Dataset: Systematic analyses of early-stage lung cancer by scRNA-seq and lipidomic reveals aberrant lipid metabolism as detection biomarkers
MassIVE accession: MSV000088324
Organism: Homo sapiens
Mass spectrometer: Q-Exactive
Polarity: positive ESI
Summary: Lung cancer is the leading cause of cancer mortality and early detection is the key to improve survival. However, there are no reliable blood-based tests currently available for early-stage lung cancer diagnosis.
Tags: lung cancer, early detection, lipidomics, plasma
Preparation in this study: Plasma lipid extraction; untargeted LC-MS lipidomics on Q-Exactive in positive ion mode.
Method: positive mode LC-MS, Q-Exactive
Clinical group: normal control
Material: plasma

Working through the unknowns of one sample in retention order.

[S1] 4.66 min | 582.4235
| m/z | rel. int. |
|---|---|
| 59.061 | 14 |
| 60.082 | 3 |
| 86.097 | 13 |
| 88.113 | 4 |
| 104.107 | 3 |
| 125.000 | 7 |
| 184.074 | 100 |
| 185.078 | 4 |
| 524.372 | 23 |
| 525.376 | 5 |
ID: Low-mass fragments fit 86.097 C5H12N+, 59.061 C2H7N2+. No confident formula. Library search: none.

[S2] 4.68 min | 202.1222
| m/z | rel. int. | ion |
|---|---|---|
| 102.092 | 1 |  |
| 145.088 | 1 |  |
| 173.084 | 2 |  |
| 174.092 | 45 | C11H12NO+ (C2H4 lost) |
| 175.095 | 4 |  |
| 202.123 | 100 | C13H16NO+ precursor |
ID: [M+H]+ of C13H15NO; best candidate, uncertain: 6-ethoxy-2,4-dimethylquinoline, CCOc1ccc2nc(C)cc(C)c2c1.
Structure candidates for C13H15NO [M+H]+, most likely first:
- 6-ethoxy-2,4-dimethylquinoline, CCOc1ccc2nc(C)cc(C)c2c1, p=67%
- none of these, p=33%

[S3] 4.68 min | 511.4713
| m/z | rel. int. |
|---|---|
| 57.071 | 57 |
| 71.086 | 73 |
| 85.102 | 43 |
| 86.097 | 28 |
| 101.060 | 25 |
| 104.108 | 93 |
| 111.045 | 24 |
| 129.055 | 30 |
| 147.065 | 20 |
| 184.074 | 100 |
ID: Low-mass fragments fit 104.108 C5H14NO+, 86.097 C5H12N+, 85.102 C6H13+, 71.086 C5H11+, 57.071 C4H9+. No confident formula. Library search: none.

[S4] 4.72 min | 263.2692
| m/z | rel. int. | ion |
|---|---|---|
| 84.960 | 2 |  |
| 86.097 | 15 | C5H12N+ |
| 91.929 | 4 |  |
| 91.935 | 2 |  |
| 119.020 | 2 |  |
| 132.139 | 100 | C7H18NO+ |
| 133.142 | 4 |  |
| 146.155 | 2 |  |
| 162.007 | 1 |  |
| 219.174 | 19 |  |
ID: Tentative composition C14H35N2O2+.

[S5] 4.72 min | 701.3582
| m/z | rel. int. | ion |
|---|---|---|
| 57.071 | 7 | C4H9+ |
| 71.050 | 6 | C4H7O+ |
| 83.050 | 35 | C5H7O+ |
| 101.060 | 7 | C5H9O2+ |
| 189.031 | 100 | C7H10O4P+ |
| 241.063 | 38 | C11H14O4P+ |
| 245.094 | 49 | C11H18O4P+ |
| 401.209 | 82 | C20H34O6P+ |
| 402.214 | 11 |  |
| 701.359 | 47 | C35H59O10P2+ precursor |
ID: Tentative composition C35H59O10P2+.
Structure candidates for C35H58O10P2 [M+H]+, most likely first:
- COP(=O)(OCC(CO)(CO)COP(=O)(OC)Oc1ccc(C(C)(C)C)cc1C(C)(C)C)Oc1ccc(C(C)(C)C)cc1C(C)(C)C (in silico), p=14%
- none of these, p=86%

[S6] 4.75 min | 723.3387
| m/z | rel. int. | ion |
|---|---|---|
| 83.050 | 3 | C5H7O+ |
| 88.113 | 4 |  |
| 91.932 | 4 |  |
| 189.031 | 21 |  |
| 241.063 | 3 |  |
| 245.093 | 6 |  |
| 323.137 | 4 |  |
| 401.208 | 4 |  |
| 423.191 | 6 |  |
| 723.340 | 100 | C35H58NaO10P2+ precursor |
ID: Tentative composition C35H58NaO10P2+. A better scan would help confirm this.
Structure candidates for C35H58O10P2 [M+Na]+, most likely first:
- COP(=O)(OC)OCC(CO)(CO)COP(=O)(Oc1ccc(C(C)(C)C)cc1C(C)(C)C)Oc1ccc(C(C)(C)C)cc1C(C)(C)C (in silico), p=12%
- none of these, p=88%

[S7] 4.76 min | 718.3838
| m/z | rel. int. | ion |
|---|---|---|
| 59.061 | 23 |  |
| 83.050 | 30 | C5H7O+ |
| 91.933 | 14 |  |
| 102.128 | 22 |  |
| 189.031 | 100 | C7H10O4P+ |
| 241.062 | 44 | C11H14O4P+ |
| 245.094 | 45 | C11H18O4P+ |
| 401.209 | 94 | C20H34O6P+ |
| 701.357 | 75 | C35H59O10P2+ (NH3 lost) |
| 702.357 | 15 | C34H58NO10P2+ (CH4 lost) |
ID: Tentative composition C35H62NO10P2+.

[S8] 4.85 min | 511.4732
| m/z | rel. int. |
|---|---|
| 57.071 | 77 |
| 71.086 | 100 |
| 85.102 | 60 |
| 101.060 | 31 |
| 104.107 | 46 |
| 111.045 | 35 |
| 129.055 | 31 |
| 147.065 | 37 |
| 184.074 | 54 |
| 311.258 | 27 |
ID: Low-mass fragments fit 104.107 C5H14NO+, 85.102 C6H13+, 71.086 C5H11+, 57.071 C4H9+. No confident formula. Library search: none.

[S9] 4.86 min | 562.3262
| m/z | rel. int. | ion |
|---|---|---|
| 59.061 | 1 |  |
| 60.082 | 1 |  |
| 71.074 | 2 |  |
| 86.097 | 21 | C5H12N+ |
| 91.931 | 8 |  |
| 104.108 | 100 | C5H14NO+ |
| 105.111 | 3 |  |
| 503.254 | 20 | C23H45KO7P+ (C3H9N lost) |
| 504.258 | 4 |  |
| 562.328 | 44 | C26H54KNO7P+ precursor |
ID: A weak lead: LPC 18:0, C26H54NO7P, [M+K]+.

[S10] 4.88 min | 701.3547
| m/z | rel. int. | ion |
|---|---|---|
| 83.050 | 49 | C5H7O+ |
| 127.016 | 100 | C2H8O4P+ |
| 189.031 | 21 | C7H10O4P+ |
| 227.068 | 60 | C7H16O6P+ |
| 251.047 | 42 |  |
| 307.109 | 25 |  |
| 363.172 | 31 |  |
| 401.208 | 16 | C20H34O6P+ |
| 575.351 | 20 |  |
| 701.357 | 52 | C35H59O10P2+ precursor |
ID: Ion C35H59O10P2+, likely [M+H]+ of C35H58O10P2; structure open.
Structure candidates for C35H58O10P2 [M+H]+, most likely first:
- COP(=O)(OC)OCC(CO)(CO)COP(=O)(Oc1ccc(C(C)(C)C)cc1C(C)(C)C)Oc1ccc(C(C)(C)C)cc1C(C)(C)C (in silico), p=20%
- none of these, p=80%

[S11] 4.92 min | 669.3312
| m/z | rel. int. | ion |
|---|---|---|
| 83.050 | 72 | C5H7O+ |
| 147.117 | 15 | C11H15+ |
| 181.026 | 100 | C5H10O5P+ |
| 189.031 | 32 | C7H10O4P+ |
| 227.047 | 21 | C10H12O4P+ |
| 313.120 | 56 | C15H22O5P+ |
| 369.183 | 49 | C19H30O5P+ |
| 557.206 | 20 | C26H39O9P2+ |
| 613.269 | 52 | C30H47O9P2+ (C4H8 lost) |
| 669.332 | 82 | C34H55O9P2+ precursor |
ID: Ion C34H55O9P2+, likely [M+H]+ of C34H54O9P2; structure open.
Structure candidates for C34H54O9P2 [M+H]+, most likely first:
- COP(=O)(OCC1(CO)COP(=O)(Oc2ccc(C(C)(C)C)cc2C(C)(C)C)OC1)Oc1ccc(C(C)(C)C)cc1C(C)(C)C (in silico), p=19%
- none of these, p=81%

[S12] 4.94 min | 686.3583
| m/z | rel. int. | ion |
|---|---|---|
| 83.050 | 54 | C5H7O+ |
| 181.026 | 74 | C5H10O5P+ |
| 189.032 | 23 | C7H10O4P+ |
| 195.042 | 32 | C6H12O5P+ |
| 313.120 | 48 | C15H22O5P+ |
| 369.183 | 47 | C19H30O5P+ |
| 557.207 | 23 | C26H39O9P2+ |
| 613.269 | 41 | C30H47O9P2+ (C4H11N lost) |
| 669.332 | 100 | C34H55O9P2+ (NH3 lost) |
| 670.336 | 24 |  |
ID: Ion C34H58NO9P2+, likely [M+NH4]+ of C34H54O9P2; structure open.

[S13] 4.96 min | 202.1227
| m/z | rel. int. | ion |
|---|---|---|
| 102.092 | 1 |  |
| 145.089 | 1 |  |
| 173.084 | 1 |  |
| 174.092 | 45 | C11H12NO+ (C2H4 lost) |
| 175.095 | 4 |  |
| 202.123 | 100 | C13H16NO+ precursor |
ID: [M+H]+ of C13H15NO; best candidate, uncertain: 6-ethoxy-2,4-dimethylquinoline, CCOc1ccc2nc(C)cc(C)c2c1.
Structure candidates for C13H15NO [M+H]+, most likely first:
- 6-ethoxy-2,4-dimethylquinoline, CCOc1ccc2nc(C)cc(C)c2c1, p=67%
- none of these, p=33%

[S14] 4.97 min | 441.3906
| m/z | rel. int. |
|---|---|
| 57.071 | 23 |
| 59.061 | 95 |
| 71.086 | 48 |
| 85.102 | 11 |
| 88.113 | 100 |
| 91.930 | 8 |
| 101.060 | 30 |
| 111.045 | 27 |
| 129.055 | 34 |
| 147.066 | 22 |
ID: Ion C27H53O4+, likely [M+H]+ of C27H52O4; structure open. Much of the strong signal is not assigned to this ion.

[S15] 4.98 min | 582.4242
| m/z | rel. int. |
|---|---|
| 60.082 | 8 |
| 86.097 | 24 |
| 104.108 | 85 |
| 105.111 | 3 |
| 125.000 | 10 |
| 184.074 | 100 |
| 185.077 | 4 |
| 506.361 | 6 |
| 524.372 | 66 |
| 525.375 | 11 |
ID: Low-mass fragments fit 104.108 C5H14NO+, 86.097 C5H12N+, 60.082 C3H10N+. No confident formula. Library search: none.

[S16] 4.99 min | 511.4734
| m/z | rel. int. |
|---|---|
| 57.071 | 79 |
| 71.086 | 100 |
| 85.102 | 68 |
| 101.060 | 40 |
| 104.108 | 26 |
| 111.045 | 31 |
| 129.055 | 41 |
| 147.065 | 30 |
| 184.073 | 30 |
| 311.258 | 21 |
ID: Low-mass fragments fit 104.108 C5H14NO+, 85.102 C6H13+, 71.086 C5H11+, 57.071 C4H9+. No confident formula. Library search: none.

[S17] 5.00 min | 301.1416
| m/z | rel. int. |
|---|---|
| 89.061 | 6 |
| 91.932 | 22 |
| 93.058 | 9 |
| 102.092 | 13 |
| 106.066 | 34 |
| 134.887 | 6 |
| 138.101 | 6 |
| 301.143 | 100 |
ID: Low-mass fragments fit 106.066 C7H8N+, 89.061 C4H9O2+. No confident formula. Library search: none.

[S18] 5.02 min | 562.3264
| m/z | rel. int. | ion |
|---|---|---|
| 59.061 | 3 |  |
| 60.082 | 1 |  |
| 71.074 | 2 |  |
| 86.097 | 19 | C5H12N+ |
| 91.933 | 2 |  |
| 104.108 | 100 | C5H14NO+ |
| 105.111 | 4 |  |
| 503.253 | 20 | C23H45KO7P+ (C3H9N lost) |
| 504.257 | 3 |  |
| 562.328 | 41 | C26H54KNO7P+ precursor |
ID: A weak lead: LPC 18:0, C26H54NO7P, [M+K]+.

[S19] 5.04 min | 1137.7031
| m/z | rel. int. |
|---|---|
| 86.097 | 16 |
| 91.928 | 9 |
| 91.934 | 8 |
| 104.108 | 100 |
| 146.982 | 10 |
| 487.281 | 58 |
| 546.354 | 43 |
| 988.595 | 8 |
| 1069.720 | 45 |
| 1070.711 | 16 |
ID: Low-mass fragments fit 104.108 C5H14NO+, 86.097 C5H12N+. No confident formula. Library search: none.

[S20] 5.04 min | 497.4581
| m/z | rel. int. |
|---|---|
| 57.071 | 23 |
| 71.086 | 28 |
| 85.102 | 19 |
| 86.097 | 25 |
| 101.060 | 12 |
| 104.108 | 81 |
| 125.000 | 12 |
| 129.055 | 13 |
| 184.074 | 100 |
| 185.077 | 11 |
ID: Low-mass fragments fit 104.108 C5H14NO+, 86.097 C5H12N+, 85.102 C6H13+, 71.086 C5H11+, 57.071 C4H9+. No confident formula. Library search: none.

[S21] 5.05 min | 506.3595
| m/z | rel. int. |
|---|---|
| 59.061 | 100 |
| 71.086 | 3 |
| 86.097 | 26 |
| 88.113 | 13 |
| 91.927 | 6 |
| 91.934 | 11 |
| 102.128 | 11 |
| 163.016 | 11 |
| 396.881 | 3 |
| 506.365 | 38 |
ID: Tentative composition C26H53NO6P+. Much of the strong signal is not assigned to this ion.

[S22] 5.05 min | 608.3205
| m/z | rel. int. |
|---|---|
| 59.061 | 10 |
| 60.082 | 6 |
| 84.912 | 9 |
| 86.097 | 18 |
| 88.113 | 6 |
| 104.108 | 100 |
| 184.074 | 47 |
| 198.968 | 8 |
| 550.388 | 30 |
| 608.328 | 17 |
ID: Low-mass fragments fit 104.108 C5H14NO+, 88.113 C5H14N+, 86.097 C5H12N+, 60.082 C3H10N+, 59.061 C2H7N2+. No confident formula. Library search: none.

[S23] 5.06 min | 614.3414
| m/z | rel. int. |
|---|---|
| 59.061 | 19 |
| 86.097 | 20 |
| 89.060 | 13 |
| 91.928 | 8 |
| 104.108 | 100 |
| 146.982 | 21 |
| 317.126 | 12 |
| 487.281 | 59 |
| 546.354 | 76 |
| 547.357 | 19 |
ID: Low-mass fragments fit 104.108 C5H14NO+, 89.060 C4H9O2+, 86.097 C5H12N+, 59.061 C2H7N2+. No confident formula. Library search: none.

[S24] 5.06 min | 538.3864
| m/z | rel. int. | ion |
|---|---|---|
| 59.061 | 15 |  |
| 60.082 | 9 | C3H10N+ |
| 71.086 | 6 | C5H11+ |
| 86.097 | 44 | C5H12N+ |
| 104.108 | 48 | C5H14NO+ |
| 139.016 | 32 | C3H8O4P+ |
| 184.074 | 10 | C5H15NO4P+ |
| 198.089 | 100 | C6H17NO4P+ |
| 341.306 | 9 | C21H41O3+ |
| 538.386 | 65 | C27H57NO7P+ precursor |
ID: Ion C27H57NO7P+, likely [M+H]+ of C27H56NO7P; structure open.
Structure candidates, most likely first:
- CCCCCCCCCCCCCCCCOCC(COP(=O)(OC)OCC[N+](C)(C)C)OC(C)=O as [M]+, p=12%
- CCCCCCCCCCCCCCCCCC(=O)OCC(O)COP(=O)([O-])OCCC[N+](C)(C)C as [M+H]+, p=5%
- CCCCCCCCCCCCCCCCCC(=O)OCC(COP(=O)(O)OCC[N+](C)(C)C)OC as [M+H]+, p=3%
- none of these, p=80%

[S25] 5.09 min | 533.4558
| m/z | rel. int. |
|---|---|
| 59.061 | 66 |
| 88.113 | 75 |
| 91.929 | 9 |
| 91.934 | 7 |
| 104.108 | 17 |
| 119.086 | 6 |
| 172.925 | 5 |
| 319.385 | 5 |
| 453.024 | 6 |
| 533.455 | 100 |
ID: Ion formula C32H62NaO4+; adduct and structure open. This ion alone may not settle the call. Much of the strong signal is not assigned to this ion.

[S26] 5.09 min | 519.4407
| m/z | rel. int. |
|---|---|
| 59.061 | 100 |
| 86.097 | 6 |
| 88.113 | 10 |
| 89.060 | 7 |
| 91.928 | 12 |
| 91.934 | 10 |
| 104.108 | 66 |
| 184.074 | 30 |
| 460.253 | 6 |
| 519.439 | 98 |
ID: Low-mass fragments fit 104.108 C5H14NO+, 89.060 C4H9O2+, 88.113 C5H14N+, 86.097 C5H12N+, 59.061 C2H7N2+. No confident formula. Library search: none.

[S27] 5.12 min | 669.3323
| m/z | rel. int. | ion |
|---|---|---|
| 59.061 | 15 |  |
| 83.050 | 34 | C5H7O+ |
| 99.027 | 22 |  |
| 195.042 | 100 | C6H12O5P+ |
| 251.047 | 19 |  |
| 541.158 | 18 |  |
| 597.220 | 16 |  |
| 613.271 | 16 | C30H47O9P2+ (C4H8 lost) |
| 653.284 | 40 |  |
| 669.332 | 34 | C34H55O9P2+ precursor |
ID: Ion C34H55O9P2+, likely [M+H]+ of C34H54O9P2; structure open. A better scan would help confirm this.
Structure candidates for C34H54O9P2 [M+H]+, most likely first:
- COP(=O)(OCC1(CO)COP(=O)(Oc2ccc(C(C)(C)C)cc2C(C)(C)C)OC1)Oc1ccc(C(C)(C)C)cc1C(C)(C)C (in silico), p=15%
- none of these, p=85%

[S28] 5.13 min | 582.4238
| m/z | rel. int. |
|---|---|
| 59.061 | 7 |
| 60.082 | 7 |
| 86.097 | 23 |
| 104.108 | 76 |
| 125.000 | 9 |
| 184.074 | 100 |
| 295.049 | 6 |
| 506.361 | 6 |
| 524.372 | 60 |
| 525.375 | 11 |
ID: Low-mass fragments fit 104.108 C5H14NO+, 86.097 C5H12N+, 60.082 C3H10N+, 59.061 C2H7N2+. No confident formula. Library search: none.

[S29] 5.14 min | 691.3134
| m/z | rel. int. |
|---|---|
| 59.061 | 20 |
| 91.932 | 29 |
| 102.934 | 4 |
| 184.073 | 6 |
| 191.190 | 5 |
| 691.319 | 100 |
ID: Tentative composition C34H54NaO9P2+. This ion alone may not settle the call.

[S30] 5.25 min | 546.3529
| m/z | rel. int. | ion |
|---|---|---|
| 71.086 | 4 |  |
| 86.097 | 22 | C5H12N+ |
| 88.113 | 15 | C5H14N+ |
| 104.108 | 100 | C5H14NO+ |
| 105.111 | 3 |  |
| 146.982 | 22 | C2H5NaO4P+ |
| 341.305 | 9 | C21H41O3+ |
| 487.280 | 49 | C23H45NaO7P+ (C3H9N lost) |
| 488.284 | 9 |  |
| 546.354 | 55 | C26H54NNaO7P+ precursor |
ID: Ion C26H54NNaO7P+, likely [M+Na]+ of C26H54NO7P; structure open.

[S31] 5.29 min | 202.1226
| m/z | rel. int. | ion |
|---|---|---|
| 72.081 | 1 |  |
| 84.912 | 1 |  |
| 91.931 | 1 |  |
| 102.092 | 1 |  |
| 145.089 | 1 |  |
| 173.084 | 2 |  |
| 174.092 | 45 | C11H12NO+ (C2H4 lost) |
| 175.095 | 4 |  |
| 202.123 | 100 | C13H16NO+ precursor |
ID: [M+H]+ of C13H15NO; best candidate, uncertain: 6-ethoxy-2,4-dimethylquinoline, CCOc1ccc2nc(C)cc(C)c2c1.
Structure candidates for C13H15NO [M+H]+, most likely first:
- 6-ethoxy-2,4-dimethylquinoline, CCOc1ccc2nc(C)cc(C)c2c1, p=66%
- none of these, p=34%

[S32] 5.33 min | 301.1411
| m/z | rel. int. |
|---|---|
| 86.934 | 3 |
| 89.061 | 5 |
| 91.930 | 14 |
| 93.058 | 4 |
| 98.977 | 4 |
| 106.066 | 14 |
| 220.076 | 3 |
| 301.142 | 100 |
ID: Low-mass fragments fit 106.066 C7H8N+, 89.061 C4H9O2+. No confident formula. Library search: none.

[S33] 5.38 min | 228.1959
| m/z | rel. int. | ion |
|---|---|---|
| 67.055 | 29 | C5H7+ |
| 69.071 | 23 | C5H9+ |
| 81.071 | 41 | C6H9+ |
| 83.086 | 42 | C6H11+ |
| 84.960 | 97 |  |
| 95.086 | 100 | C7H11+ |
| 97.102 | 24 | C7H13+ |
| 109.102 | 50 | C8H13+ |
| 175.148 | 44 | C13H19+ (2 H2O + NH3 lost) |
| 210.186 | 20 | C13H24NO+ (H2O lost) |
ID: [M+H]+ of C13H25NO2; a weak lead is 13-aminotridec-8-enoic acid, NCCCCC=CCCCCCCC(=O)O or something close to it. Class: Fatty Acyls.
Structure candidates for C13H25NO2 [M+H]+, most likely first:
- 13-aminotridec-8-enoic acid, NCCCCC=CCCCCCCC(=O)O, p=62%
- none of these, p=38%

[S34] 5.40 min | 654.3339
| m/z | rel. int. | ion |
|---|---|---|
| 57.071 | 13 | C4H9+ |
| 59.061 | 21 |  |
| 83.050 | 6 | C5H7O+ |
| 91.933 | 16 |  |
| 147.117 | 18 | C11H15+ |
| 337.023 | 26 |  |
| 393.086 | 17 | C15H23O8P2+ |
| 581.246 | 7 | C29H43O8P2+ (C4H11N lost) |
| 637.306 | 100 | C33H51O8P2+ (NH3 lost) |
| 638.304 | 21 | C32H50NO8P2+ (CH4 lost) |
ID: Tentative composition C33H54NO8P2+.
